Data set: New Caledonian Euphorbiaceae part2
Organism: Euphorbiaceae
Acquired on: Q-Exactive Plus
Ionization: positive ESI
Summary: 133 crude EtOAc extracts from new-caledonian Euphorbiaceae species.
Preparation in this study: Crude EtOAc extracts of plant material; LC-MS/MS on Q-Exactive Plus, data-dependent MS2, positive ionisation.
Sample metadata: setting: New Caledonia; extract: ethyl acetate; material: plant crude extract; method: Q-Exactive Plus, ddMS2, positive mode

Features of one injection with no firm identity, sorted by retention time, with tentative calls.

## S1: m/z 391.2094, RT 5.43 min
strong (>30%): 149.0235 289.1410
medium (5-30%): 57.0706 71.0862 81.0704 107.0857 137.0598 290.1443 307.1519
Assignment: Small ions: 107.0857 C8H11+, 81.0704 C6H9+, 71.0862 C5H11+. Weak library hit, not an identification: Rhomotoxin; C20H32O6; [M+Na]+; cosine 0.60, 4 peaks.

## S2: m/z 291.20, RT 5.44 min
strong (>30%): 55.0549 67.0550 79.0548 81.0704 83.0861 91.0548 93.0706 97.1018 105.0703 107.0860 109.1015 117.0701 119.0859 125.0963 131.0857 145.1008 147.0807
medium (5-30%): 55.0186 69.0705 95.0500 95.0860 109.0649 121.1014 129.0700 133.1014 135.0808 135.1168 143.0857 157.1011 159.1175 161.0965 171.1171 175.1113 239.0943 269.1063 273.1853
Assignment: Small ions: 97.1018 C7H13+, 91.0548 C7H7+, 83.0861 C6H11+, 81.0704 C6H9+, 79.0548 C6H7+, 69.0705 C5H9+. Commonly read as 91.0548 (benzyl or tropylium), though other structures fit.

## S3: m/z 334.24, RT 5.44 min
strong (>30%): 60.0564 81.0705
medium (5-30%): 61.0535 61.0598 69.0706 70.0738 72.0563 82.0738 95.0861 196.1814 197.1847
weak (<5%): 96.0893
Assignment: Small ions: 95.0861 C7H11+, 81.0705 C6H9+, 69.0706 C5H9+.

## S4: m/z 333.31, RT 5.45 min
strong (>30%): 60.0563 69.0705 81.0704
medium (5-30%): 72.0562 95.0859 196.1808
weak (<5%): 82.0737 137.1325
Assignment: Likely formula C21H37N3 ([M+H]+, ion C21H38N3+). What was isolated is the M+1 isotope of that ion.

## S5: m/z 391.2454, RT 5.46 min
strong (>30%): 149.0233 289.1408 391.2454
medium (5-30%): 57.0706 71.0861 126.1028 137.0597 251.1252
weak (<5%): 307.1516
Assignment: Small ions: 126.1028 C6H12N3+, 71.0861 C5H11+.

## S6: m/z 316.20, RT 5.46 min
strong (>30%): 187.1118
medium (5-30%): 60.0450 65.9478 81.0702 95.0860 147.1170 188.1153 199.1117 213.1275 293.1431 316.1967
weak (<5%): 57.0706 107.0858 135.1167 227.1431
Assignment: Best ion formula, uncertain: C20H27O3+. What was isolated is the M+1 isotope of that ion.

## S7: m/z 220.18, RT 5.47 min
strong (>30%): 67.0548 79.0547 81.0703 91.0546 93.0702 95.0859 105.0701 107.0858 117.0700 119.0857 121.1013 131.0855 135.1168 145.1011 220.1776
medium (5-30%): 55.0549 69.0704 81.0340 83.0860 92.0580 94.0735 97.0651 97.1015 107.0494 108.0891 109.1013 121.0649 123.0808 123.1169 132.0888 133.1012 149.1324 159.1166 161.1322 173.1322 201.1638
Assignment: Small ions: 173.1322 C13H17+, 159.1166 C12H15+, 149.1324 C11H17+, 145.1011 C11H13+, 135.1168 C10H15+, 133.1012 C10H13+, 131.0855 C10H11+, 123.1169 C9H15+, 121.1013 C9H13+, 119.0857 C9H11+, 117.0700 C9H9+, 109.1013 C8H13+, 107.0858 C8H11+, 105.0701 C8H9+, 97.1015 C7H13+, 95.0859 C7H11+, 93.0702 C7H9+, 91.0546 C7H7+, 83.0860 C6H11+, 81.0703 C6H9+, 79.0547 C6H7+, 69.0704 C5H9+, 67.0548 C5H7+, 55.0549 C4H7+. Commonly read as 91.0546 (benzyl or tropylium), though other structures fit.

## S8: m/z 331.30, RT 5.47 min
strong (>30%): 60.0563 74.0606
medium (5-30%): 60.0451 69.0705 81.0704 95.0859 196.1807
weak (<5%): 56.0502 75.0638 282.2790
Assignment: Small ions: 95.0859 C7H11+, 81.0704 C6H9+, 74.0606 C3H8NO+, 69.0705 C5H9+, 60.0451 C2H6NO+.

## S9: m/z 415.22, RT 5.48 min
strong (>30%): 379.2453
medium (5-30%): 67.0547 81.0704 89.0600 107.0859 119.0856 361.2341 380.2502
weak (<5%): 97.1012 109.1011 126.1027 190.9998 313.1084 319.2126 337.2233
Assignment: Small ions: 119.0856 C9H11+, 107.0859 C8H11+, 89.0600 C4H9O2+, 81.0704 C6H9+, 67.0547 C5H7+.

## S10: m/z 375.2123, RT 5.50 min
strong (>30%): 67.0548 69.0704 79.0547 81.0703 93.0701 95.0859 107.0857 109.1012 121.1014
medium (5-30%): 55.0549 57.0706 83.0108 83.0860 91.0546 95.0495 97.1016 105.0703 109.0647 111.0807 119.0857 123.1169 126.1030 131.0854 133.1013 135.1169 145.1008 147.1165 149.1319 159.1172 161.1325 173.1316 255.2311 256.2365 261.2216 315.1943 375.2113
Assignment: Small ions: 161.1325 C12H17+, 159.1172 C12H15+, 135.1169 C10H15+, 133.1013 C10H13+, 131.0854 C10H11+, 126.1030 C6H12N3+, 123.1169 C9H15+, 121.1014 C9H13+, 119.0857 C9H11+, 111.0807 C7H11O+, 109.1012 C8H13+, 109.0647 C7H9O+, 107.0857 C8H11+, 105.0703 C8H9+, 97.1016 C7H13+, 95.0859 C7H11+, 95.0495 C6H7O+, 93.0701 C7H9+, 91.0546 C7H7+, 83.0860 C6H11+, 81.0703 C6H9+, 79.0547 C6H7+, 69.0704 C5H9+, 67.0548 C5H7+, 55.0549 C4H7+. Commonly read as 91.0546 (benzyl or tropylium), though other structures fit.

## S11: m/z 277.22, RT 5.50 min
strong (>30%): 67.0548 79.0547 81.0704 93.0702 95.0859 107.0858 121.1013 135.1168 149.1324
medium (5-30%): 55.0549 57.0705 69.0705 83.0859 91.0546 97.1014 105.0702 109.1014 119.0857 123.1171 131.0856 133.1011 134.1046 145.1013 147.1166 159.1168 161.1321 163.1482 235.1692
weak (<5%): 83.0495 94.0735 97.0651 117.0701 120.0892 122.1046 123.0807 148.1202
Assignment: Small ions: 69.0705 C5H9+, 67.0548 C5H7+, 57.0705 C4H9+.

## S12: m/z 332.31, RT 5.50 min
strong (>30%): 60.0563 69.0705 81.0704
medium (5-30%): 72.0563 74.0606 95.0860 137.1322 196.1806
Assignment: Small ions: 95.0860 C7H11+, 81.0704 C6H9+, 74.0606 C3H8NO+, 69.0705 C5H9+.

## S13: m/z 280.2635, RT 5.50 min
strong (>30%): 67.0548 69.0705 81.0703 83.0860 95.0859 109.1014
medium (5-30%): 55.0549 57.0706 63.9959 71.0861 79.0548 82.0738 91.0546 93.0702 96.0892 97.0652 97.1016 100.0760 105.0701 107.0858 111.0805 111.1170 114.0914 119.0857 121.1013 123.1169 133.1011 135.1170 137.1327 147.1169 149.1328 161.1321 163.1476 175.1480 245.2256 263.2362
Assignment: Small ions: 149.1328 C11H17+, 137.1327 C10H17+, 135.1170 C10H15+, 123.1169 C9H15+, 121.1013 C9H13+, 114.0914 C6H12NO+, 111.1170 C8H15+, 111.0805 C7H11O+, 109.1014 C8H13+, 107.0858 C8H11+, 100.0760 C5H10NO+, 97.1016 C7H13+, 97.0652 C6H9O+, 95.0859 C7H11+, 93.0702 C7H9+, 83.0860 C6H11+, 81.0703 C6H9+, 79.0548 C6H7+, 71.0861 C5H11+, 69.0705 C5H9+, 67.0548 C5H7+, 57.0706 C4H9+, 55.0549 C4H7+.

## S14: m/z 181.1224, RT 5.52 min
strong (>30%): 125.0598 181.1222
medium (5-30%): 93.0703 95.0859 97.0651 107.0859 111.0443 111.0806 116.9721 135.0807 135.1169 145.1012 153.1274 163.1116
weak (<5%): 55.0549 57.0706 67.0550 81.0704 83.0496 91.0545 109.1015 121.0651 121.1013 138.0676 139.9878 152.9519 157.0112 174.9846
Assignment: Small ions: 163.1116 C11H15O+, 153.1274 C10H17O+, 135.1169 C10H15+, 135.0807 C9H11O+, 125.0598 C7H9O2+, 121.1013 C9H13+, 121.0651 C8H9O+, 111.0806 C7H11O+, 111.0443 C6H7O2+, 109.1015 C8H13+, 107.0859 C8H11+, 97.0651 C6H9O+, 95.0859 C7H11+, 93.0703 C7H9+, 83.0496 C5H7O+, 81.0704 C6H9+, 55.0549 C4H7+.

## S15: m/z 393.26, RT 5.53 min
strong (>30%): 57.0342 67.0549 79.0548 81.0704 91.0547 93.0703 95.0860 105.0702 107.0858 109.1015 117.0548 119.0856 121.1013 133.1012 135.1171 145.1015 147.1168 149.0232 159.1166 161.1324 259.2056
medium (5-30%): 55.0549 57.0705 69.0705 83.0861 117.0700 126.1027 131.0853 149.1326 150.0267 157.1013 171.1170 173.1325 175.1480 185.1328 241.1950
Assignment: Small ions: 173.1325 C13H17+, 171.1170 C13H15+, 161.1324 C12H17+, 159.1166 C12H15+, 157.1013 C12H13+, 149.1326 C11H17+, 149.0232 C8H5O3+, 147.1168 C11H15+, 145.1015 C11H13+, 135.1171 C10H15+, 133.1012 C10H13+, 131.0853 C10H11+, 126.1027 C6H12N3+, 121.1013 C9H13+, 119.0856 C9H11+, 117.0700 C9H9+, 117.0548 C5H9O3+, 109.1015 C8H13+, 107.0858 C8H11+, 105.0702 C8H9+, 95.0860 C7H11+, 93.0703 C7H9+, 91.0547 C7H7+, 83.0861 C6H11+, 81.0704 C6H9+, 79.0548 C6H7+, 69.0705 C5H9+, 67.0549 C5H7+, 57.0705 C4H9+, 55.0549 C4H7+. Commonly read as 149.0232 (phthalate), 91.0547 (benzyl or tropylium), though other structures fit.
